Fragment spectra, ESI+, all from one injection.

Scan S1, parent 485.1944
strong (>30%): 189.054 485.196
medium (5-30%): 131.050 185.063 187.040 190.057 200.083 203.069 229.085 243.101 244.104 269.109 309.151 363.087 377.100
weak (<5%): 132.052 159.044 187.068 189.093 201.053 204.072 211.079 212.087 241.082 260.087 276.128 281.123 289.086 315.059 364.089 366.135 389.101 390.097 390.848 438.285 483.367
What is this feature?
C30H29O6+; most likely C30H28O6 as [M+H]+. No structure assigned. Likely class: Coumarins and derivatives. tR 8.4 min.
Annotated peaks: 485.196: precursor; 377.100: C22H17O6+; 363.087: C21H15O6+; 309.151: C20H21O3+; 243.101: C15H15O3+; 229.085: C14H13O3+; 203.069: C12H11O3+; 201.053: C12H9O3+; 189.054: C11H9O3+; 159.044: C10H7O2+; 131.050: C9H7O+

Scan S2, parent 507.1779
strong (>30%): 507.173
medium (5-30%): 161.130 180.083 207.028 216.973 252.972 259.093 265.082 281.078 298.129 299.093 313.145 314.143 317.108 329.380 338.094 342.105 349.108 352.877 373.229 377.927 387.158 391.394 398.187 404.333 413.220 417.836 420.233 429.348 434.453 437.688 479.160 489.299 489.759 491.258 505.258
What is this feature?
Ion formula probably C30H28NaO6+. A better scan would help confirm this. tR 8.5 min.

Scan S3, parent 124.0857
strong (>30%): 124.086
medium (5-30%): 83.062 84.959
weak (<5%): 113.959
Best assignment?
Ion formula C6H10N3+; adduct and structure open. A better scan would help confirm this. tR 8.5 min.

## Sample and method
Organism or sample type: Citrus sinensis
Instrument: maXis 4G
Preparation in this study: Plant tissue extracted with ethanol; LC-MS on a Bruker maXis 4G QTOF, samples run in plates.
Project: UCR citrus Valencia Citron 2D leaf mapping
Keywords: citrus, HLB, greening, leaf, orange, citron
